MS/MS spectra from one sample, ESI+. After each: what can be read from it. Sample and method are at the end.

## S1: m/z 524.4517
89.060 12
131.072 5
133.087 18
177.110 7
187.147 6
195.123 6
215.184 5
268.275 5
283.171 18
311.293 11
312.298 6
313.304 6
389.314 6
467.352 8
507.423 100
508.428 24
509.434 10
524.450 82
Ion formula probably C28H62NO7+. Eluted at 7.8 min.
Ranked candidates for C28H58O7 [M+NH4]+: CCCCCCCCCCCCCCCCOCCOCCOCCOCCOCCOCCO, p=0.43 | not listed, p=0.57
Peak formulas, by exact mass: 524.450: C28H62NO7+ precursor | 507.423: C28H59O7+ (loss of NH3) | 195.123: C8H19O5+ | 187.147: C14H19+

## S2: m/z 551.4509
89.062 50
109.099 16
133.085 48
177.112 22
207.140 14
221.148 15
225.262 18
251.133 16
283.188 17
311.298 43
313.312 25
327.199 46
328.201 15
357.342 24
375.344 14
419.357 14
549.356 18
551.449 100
C30H63O8+; most likely C30H62O8 as [M+H]+. No structure assigned. Eluted at 7.8 min.

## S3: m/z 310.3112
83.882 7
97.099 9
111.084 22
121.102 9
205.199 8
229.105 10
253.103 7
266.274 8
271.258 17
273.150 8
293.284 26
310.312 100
Ion formula probably C20H40NO+. Eluted at 7.8 min.

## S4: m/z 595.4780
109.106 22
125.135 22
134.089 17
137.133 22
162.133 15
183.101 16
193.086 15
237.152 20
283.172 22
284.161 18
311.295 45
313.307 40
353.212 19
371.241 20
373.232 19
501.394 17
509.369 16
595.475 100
Ion formula probably C32H67O9+. This scan alone may not settle the call. Much of the strong signal is not assigned to this ion. Eluted at 7.8 min.

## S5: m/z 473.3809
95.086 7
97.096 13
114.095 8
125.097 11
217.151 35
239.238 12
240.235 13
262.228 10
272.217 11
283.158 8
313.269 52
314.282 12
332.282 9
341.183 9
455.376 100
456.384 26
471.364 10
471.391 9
Composition C27H53O6+; not identified further. This scan alone may not settle the call. Eluted at 7.7 min.

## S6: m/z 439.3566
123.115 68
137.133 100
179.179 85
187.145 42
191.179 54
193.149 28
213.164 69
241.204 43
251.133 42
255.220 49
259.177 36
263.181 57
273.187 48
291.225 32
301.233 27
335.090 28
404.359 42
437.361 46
By mass alone: 137.133 C10H17+. Eluted at 7.8 min.

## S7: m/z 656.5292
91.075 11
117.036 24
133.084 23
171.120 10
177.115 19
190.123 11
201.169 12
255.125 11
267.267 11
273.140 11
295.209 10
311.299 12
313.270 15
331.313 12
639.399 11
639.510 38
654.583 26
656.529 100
Ion formula probably C34H74NO10+. This scan alone may not settle the call. Eluted at 7.7 min.

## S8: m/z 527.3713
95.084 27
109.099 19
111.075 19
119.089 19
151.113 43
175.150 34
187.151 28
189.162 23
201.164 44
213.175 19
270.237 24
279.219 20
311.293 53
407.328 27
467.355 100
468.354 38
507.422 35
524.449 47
Ion formula probably C33H51O5+. Much of the strong signal is not assigned to this ion. Eluted at 7.8 min.

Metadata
Organism: Homo sapiens
Mass spectrometer: maXis
Preparation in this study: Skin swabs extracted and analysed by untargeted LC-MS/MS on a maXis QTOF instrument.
Sample: material: skin swab; clinical group: psoriasis
Project: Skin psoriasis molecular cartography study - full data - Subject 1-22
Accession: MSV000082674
